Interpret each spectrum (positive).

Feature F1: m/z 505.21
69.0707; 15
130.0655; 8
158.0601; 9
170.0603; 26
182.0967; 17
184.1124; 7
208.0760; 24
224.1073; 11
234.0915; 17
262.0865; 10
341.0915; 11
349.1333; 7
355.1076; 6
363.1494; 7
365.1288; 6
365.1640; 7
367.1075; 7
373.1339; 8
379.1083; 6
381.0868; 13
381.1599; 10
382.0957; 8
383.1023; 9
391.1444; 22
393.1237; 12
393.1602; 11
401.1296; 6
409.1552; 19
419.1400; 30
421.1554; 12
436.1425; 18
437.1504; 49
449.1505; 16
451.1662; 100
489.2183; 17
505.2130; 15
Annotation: Small ions: 158.0601 C10H8NO+, 130.0655 C9H8N+. tR 44.6 min.

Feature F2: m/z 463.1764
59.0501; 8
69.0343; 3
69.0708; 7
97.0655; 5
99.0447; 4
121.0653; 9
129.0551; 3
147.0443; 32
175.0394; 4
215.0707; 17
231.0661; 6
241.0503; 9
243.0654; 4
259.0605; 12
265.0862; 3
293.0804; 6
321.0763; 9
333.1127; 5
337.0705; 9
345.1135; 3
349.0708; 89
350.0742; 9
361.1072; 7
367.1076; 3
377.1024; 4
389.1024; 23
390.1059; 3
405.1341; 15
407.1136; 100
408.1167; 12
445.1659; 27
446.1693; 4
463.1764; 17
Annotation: Small ions: 121.0653 C8H9O+, 97.0655 C6H9O+. tR 44.6 min.

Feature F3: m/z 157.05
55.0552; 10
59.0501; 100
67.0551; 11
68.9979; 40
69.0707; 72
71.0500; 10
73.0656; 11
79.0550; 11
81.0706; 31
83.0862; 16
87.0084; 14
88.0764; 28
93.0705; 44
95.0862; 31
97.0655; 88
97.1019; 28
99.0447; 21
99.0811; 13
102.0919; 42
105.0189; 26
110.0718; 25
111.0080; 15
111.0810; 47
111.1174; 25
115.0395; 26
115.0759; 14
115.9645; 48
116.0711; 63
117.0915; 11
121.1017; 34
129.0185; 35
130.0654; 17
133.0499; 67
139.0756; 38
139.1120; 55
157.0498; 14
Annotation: Small ions: 129.0185 C5H5O4+, 115.0395 C5H7O3+, 111.0080 C5H3O3+, 105.0189 C3H5O4+, 99.0447 C5H7O2+, 97.0655 C6H9O+. tR 44.6 min.

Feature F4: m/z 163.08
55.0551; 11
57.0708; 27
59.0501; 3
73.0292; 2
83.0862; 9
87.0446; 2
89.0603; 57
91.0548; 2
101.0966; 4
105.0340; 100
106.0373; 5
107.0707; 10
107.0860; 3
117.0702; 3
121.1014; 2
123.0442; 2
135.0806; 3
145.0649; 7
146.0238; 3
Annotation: Small ions: 89.0603 C4H9O2+, 83.0862 C6H11+. Often a marker: 89.0603 (polyethylene glycol unit); isomers are possible. tR 44.6 min.

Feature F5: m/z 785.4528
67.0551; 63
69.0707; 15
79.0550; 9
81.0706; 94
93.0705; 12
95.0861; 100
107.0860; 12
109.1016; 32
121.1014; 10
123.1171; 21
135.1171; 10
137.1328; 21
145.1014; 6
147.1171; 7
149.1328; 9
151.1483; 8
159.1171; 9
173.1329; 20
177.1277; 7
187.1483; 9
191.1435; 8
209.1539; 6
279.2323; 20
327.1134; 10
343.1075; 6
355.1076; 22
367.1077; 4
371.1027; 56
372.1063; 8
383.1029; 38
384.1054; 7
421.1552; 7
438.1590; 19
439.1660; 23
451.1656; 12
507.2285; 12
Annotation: Small ions: 173.1329 C13H17+, 159.1171 C12H15+, 151.1483 C11H19+, 149.1328 C11H17+, 147.1171 C11H15+, 145.1014 C11H13+, 137.1328 C10H17+, 135.1171 C10H15+, 123.1171 C9H15+, 121.1014 C9H13+, 109.1016 C8H13+, 107.0860 C8H11+, 95.0861 C7H11+, 93.0705 C7H9+. tR 44.6 min.

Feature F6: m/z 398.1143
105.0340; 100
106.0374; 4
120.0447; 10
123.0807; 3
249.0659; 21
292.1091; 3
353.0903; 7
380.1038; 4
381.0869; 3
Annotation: Unknown. tR 44.6 min.

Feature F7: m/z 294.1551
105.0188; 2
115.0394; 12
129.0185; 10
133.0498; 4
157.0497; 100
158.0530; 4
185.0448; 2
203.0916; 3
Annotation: Small ions: 115.0394 C5H7O3+. tR 44.7 min.

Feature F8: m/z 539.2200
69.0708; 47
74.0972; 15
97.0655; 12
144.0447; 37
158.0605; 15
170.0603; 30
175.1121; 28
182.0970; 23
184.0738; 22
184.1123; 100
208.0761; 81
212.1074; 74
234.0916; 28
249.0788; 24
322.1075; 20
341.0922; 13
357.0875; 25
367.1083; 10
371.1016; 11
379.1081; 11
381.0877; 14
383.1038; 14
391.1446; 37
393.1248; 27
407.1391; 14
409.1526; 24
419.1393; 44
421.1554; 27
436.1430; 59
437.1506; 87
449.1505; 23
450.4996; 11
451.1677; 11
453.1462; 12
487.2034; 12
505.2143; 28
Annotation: Not annotated. tR 44.7 min.

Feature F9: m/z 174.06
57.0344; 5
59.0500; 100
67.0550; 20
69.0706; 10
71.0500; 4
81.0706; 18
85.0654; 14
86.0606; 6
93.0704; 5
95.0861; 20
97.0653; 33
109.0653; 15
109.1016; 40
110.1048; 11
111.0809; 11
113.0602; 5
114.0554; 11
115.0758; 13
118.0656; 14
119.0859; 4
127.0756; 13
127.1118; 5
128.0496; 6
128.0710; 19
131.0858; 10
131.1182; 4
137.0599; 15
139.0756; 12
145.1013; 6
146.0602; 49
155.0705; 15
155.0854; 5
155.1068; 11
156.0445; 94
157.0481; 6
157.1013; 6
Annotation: Small ions: 128.0710 C6H10NO2+, 127.0756 C7H11O2+, 115.0758 C6H11O2+, 114.0554 C5H8NO2+, 113.0602 C6H9O2+, 111.0809 C7H11O+, 109.0653 C7H9O+, 97.0653 C6H9O+, 95.0861 C7H11+, 86.0606 C4H8NO+, 85.0654 C5H9O+. tR 44.7 min.

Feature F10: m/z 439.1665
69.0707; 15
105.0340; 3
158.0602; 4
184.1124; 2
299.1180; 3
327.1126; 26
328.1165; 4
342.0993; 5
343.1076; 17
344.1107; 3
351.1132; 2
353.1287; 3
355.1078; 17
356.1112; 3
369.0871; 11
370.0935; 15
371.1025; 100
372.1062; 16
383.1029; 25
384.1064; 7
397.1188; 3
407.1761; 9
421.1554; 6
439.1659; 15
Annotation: Not annotated. tR 44.8 min.

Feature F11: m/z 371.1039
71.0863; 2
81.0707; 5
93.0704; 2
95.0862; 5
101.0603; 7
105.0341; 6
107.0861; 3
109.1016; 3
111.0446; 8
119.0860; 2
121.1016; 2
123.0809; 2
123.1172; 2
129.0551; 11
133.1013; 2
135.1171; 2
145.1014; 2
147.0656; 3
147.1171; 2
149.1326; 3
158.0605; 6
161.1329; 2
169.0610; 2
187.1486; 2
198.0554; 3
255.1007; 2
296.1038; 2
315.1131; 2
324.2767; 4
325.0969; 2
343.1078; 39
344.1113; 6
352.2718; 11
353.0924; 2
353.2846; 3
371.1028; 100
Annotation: Likely metal adduct ion. tR 44.8 min.

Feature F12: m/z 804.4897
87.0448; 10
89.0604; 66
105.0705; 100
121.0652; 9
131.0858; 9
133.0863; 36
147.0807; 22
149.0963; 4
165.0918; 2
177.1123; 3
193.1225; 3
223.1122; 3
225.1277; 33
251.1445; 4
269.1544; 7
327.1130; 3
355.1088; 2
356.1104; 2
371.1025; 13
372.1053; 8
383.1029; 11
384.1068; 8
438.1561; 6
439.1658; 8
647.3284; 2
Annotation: Small ions: 133.0863 C6H13O3+, 131.0858 C10H11+, 121.0652 C8H9O+, 105.0705 C8H9+. Often a marker: 133.0863 (polyethylene glycol unit); isomers are possible. tR 44.8 min.

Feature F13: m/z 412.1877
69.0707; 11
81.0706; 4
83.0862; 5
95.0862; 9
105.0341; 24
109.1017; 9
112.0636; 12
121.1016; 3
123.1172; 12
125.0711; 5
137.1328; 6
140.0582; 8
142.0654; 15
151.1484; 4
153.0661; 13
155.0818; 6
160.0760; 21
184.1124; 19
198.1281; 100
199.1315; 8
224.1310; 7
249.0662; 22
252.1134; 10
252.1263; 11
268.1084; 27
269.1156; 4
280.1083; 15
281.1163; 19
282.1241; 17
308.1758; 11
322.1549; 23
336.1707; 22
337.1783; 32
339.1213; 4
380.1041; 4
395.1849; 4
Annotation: Small ions: 155.0818 C7H11N2O2+, 153.0661 C7H9N2O2+, 142.0654 C10H8N+, 137.1328 C10H17+, 125.0711 C6H9N2O+, 123.1172 C9H15+, 109.1017 C8H13+, 95.0862 C7H11+. tR 44.9 min.

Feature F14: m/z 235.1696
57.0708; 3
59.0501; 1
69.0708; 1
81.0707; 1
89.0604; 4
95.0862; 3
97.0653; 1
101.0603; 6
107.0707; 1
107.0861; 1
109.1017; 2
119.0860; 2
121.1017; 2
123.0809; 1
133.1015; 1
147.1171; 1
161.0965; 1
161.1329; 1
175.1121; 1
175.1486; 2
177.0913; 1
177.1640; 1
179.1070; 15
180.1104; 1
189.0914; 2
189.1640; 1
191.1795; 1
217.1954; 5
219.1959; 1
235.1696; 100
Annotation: Small ions: 161.1329 C12H17+, 147.1171 C11H15+, 133.1015 C10H13+, 121.1017 C9H13+, 119.0860 C9H11+, 109.1017 C8H13+, 107.0861 C8H11+, 101.0603 C5H9O2+, 97.0653 C6H9O+, 95.0862 C7H11+. tR 44.9 min.

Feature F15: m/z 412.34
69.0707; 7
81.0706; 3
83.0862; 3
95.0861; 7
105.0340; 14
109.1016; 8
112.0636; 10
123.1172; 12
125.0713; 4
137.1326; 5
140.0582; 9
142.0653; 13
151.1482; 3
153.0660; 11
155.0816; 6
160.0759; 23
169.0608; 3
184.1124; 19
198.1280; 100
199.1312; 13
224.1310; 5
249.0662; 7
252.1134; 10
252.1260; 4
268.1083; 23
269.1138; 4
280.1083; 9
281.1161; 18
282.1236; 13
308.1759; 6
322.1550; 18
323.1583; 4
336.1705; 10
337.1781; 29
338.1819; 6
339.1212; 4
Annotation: Small ions: 155.0816 C7H11N2O2+, 153.0660 C7H9N2O2+, 142.0653 C10H8N+, 137.1326 C10H17+, 123.1172 C9H15+, 109.1016 C8H13+, 95.0861 C7H11+. tR 44.9 min.

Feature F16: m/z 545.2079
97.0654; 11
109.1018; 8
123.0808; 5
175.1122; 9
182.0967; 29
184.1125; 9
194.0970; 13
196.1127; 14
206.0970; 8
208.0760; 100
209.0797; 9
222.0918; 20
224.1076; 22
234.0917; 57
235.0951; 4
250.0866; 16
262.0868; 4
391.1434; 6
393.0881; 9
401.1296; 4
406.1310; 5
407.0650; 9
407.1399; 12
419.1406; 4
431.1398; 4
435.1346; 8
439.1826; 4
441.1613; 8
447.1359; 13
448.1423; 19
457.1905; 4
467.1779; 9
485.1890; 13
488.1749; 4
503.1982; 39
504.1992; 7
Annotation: Small ions: 109.1018 C8H13+, 97.0654 C6H9O+. tR 44.9 min.

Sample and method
Species: Aspergillus terreus
Acquired on: Q Exactive
Study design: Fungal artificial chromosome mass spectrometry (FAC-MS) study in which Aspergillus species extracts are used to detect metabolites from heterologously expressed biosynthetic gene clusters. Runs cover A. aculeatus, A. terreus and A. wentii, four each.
Data set: FAC-MS A terreus
